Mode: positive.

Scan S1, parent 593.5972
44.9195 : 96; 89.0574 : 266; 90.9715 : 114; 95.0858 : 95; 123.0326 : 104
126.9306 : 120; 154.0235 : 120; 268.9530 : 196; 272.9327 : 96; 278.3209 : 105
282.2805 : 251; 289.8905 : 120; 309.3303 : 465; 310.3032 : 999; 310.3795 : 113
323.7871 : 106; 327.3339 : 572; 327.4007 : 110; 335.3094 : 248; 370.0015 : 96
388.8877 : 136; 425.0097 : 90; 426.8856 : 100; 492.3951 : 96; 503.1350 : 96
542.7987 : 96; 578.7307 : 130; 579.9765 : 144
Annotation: Likely formula C38H76N2O2 ([M+H]+, ion C38H77N2O2+). Much of the strong signal is not assigned to this ion. Elutes at 8.0 min.

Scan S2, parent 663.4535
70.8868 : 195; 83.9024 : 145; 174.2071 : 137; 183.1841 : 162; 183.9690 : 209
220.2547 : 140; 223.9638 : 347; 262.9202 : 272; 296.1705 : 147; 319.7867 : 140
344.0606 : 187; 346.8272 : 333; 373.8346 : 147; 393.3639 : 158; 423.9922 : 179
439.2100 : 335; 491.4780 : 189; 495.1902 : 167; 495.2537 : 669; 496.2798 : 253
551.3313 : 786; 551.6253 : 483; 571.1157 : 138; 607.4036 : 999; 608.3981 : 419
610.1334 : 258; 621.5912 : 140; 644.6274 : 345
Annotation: Best ion formula, uncertain: C42H64O4P+. Much of the strong signal is not assigned to this ion. Elutes at 8.1 min.

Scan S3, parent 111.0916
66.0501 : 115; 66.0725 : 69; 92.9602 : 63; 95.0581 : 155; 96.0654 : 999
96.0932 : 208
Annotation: Best ion formula, uncertain: C6H11N2+. Much of the strong signal is not assigned to this ion. Elutes at 8.1 min.

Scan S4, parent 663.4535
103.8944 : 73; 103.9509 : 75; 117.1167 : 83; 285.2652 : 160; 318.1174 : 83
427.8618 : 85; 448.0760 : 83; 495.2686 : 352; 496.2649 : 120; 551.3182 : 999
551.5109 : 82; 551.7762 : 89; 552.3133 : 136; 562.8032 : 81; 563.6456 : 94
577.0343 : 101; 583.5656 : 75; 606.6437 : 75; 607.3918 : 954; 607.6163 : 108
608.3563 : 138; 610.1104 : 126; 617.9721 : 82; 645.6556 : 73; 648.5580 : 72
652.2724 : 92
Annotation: The ion is C42H64O4P+. Much of the strong signal is not assigned to this ion. Elutes at 8.2 min.

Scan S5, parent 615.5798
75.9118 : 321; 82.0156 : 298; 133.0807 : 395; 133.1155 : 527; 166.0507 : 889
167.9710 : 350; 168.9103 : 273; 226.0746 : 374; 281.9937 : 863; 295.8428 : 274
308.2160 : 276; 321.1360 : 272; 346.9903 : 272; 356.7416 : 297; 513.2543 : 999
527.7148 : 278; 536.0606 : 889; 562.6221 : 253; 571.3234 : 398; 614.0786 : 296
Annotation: Best ion formula, uncertain: C38H76N2NaO2+. Another ion of the same compound would help confirm this. Elutes at 8.2 min.

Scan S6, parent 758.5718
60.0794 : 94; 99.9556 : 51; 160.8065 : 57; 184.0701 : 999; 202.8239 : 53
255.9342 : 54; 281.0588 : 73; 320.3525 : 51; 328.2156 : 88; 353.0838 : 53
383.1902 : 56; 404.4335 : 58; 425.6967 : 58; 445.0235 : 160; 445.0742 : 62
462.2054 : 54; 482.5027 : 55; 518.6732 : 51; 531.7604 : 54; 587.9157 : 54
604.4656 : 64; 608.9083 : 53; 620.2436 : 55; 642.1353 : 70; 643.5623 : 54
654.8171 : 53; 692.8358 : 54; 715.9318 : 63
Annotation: Best ion formula, uncertain: C42H81NO8P+. Elutes at 8.3 min.

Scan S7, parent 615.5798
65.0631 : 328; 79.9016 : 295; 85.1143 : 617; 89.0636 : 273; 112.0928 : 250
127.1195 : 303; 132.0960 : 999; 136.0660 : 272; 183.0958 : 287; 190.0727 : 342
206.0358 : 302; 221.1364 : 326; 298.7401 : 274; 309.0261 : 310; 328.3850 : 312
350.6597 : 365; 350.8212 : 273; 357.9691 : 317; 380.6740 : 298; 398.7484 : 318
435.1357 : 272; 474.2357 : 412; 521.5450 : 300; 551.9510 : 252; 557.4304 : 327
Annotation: Best ion formula, uncertain: C38H76N2NaO2+. Another ion of the same compound would help confirm this. Elutes at 8.3 min.

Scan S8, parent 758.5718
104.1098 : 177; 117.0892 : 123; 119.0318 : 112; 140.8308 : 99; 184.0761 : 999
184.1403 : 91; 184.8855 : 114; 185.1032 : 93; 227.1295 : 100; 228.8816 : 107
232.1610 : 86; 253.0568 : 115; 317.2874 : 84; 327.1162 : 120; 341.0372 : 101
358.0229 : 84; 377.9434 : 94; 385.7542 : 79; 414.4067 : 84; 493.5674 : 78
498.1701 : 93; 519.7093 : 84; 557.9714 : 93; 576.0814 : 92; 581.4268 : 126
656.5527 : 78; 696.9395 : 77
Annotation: Best ion formula, uncertain: C42H81NO8P+. Elutes at 8.4 min.

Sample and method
Preparation in this study: Urine frozen at -80 C; analysed by Q-TOF LC-MS/MS in positive mode; pooled group samples injected at two volumes.
Run type: pooled QC
Method: Q-TOF LC-MS/MS positive mode
Title: Metabolomics Workbench ST000329 - GNPS - Minimal change disease and focal segmental sclerosis in urine
